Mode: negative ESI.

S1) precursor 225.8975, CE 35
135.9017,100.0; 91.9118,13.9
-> Likely inorganic or metal-containing ion. Estimated probability 0.65.

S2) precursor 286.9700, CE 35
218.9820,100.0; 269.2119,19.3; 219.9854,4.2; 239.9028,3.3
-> Likely inorganic or metal-containing ion. Estimated probability 0.80.

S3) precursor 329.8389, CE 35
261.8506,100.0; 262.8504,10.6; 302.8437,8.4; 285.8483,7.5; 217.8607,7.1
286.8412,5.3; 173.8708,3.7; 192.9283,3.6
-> Likely inorganic or metal-containing ion. Estimated probability 0.80.

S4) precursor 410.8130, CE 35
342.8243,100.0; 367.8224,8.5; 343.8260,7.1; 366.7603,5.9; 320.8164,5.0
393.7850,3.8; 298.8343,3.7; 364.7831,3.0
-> Likely inorganic or metal-containing ion. Estimated probability 0.80.

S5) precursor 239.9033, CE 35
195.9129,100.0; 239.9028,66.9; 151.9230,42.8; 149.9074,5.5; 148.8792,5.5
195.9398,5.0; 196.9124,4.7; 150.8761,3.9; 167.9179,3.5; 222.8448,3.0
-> Likely inorganic or metal-containing ion. Estimated probability 0.80.

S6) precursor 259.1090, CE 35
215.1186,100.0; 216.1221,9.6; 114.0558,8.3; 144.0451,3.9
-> Losses from the precursor: CO2 to 215.1186. Main product ions: 215.1186 C13H15N2O-, 114.0558 C5H8NO2-. Ion C14H15N2O3-, likely [M-H]- of C14H16N2O3; structure open. Estimated probability 0.75.

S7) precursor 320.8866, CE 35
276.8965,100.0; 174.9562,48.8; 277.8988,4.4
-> Likely inorganic or metal-containing ion. Estimated probability 0.80.

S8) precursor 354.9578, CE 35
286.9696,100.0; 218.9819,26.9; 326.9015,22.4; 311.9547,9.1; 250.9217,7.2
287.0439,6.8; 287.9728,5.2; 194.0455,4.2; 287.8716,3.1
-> Likely inorganic or metal-containing ion. Estimated probability 0.80.

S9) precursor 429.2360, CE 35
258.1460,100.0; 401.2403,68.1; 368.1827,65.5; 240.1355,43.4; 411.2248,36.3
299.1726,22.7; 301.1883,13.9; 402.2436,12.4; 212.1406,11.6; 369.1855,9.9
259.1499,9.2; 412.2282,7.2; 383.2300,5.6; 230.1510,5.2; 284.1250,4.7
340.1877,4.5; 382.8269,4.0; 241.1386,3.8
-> Losses from the precursor: H2O to 411.2248, CO to 401.2403. Tentative composition C19H33N4O7-. Estimated probability 0.60.

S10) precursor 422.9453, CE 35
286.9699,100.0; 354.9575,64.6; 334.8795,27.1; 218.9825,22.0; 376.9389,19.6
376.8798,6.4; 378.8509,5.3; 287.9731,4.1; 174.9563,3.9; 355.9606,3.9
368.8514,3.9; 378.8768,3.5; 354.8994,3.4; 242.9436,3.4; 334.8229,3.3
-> Likely inorganic or metal-containing ion. Estimated probability 0.80.

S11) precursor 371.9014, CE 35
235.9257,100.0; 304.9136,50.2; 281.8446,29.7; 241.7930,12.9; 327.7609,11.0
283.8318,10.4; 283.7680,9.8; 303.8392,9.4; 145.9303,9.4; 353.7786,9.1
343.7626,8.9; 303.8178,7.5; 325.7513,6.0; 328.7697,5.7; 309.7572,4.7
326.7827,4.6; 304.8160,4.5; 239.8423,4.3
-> Likely inorganic or metal-containing ion. Estimated probability 0.80.

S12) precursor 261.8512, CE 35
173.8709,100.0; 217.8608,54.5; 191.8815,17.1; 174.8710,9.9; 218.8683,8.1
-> Likely inorganic or metal-containing ion. Estimated probability 0.80.

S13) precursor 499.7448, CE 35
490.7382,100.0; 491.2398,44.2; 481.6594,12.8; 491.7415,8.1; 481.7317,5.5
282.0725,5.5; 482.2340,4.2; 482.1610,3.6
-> Likely inorganic or metal-containing ion. Estimated probability 0.65.

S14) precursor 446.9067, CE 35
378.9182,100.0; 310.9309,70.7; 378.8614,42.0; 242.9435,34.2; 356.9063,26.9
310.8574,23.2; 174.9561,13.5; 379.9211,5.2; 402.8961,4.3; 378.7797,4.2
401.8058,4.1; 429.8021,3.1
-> Likely inorganic or metal-containing ion. Estimated probability 0.80.

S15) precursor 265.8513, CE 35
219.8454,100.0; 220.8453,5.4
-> Likely inorganic or metal-containing ion. Estimated probability 0.80.

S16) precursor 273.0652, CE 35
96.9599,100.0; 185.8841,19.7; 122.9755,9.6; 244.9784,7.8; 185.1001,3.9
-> Likely calcium adduct ion: CaC10H17O6-. Estimated probability 0.52.

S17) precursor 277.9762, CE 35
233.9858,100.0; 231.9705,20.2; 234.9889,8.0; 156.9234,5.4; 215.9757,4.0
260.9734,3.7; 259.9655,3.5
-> Likely inorganic or metal-containing ion. Estimated probability 0.80.

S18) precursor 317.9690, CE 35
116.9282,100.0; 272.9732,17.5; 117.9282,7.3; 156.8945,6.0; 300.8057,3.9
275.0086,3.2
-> Likely inorganic or metal-containing ion. Estimated probability 0.65.

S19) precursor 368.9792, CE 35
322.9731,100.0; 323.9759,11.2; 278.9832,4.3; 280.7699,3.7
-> Likely inorganic or metal-containing ion. Estimated probability 0.65.

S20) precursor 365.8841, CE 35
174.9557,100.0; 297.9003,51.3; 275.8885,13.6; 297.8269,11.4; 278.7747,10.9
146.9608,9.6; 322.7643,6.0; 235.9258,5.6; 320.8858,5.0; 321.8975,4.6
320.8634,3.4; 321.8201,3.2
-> Likely inorganic or metal-containing ion. Estimated probability 0.65.

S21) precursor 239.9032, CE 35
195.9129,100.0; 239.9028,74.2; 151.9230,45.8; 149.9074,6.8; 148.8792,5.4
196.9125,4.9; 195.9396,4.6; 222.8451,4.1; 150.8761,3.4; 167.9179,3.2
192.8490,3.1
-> Likely inorganic or metal-containing ion. Estimated probability 0.80.

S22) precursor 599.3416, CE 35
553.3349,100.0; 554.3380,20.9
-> Losses from the precursor: CH2O2 to 553.3349. The ion is C31H51O11-.

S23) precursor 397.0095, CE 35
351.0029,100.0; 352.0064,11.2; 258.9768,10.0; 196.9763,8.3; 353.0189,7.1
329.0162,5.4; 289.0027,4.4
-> Likely metal adduct ion. Estimated probability 0.55.

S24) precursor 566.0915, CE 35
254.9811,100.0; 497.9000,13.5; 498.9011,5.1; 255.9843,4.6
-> Likely inorganic or metal-containing ion. Estimated probability 0.80.

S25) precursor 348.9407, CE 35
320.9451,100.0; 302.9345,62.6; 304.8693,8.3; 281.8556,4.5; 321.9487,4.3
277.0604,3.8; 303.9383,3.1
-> Likely inorganic or metal-containing ion. Estimated probability 0.80.
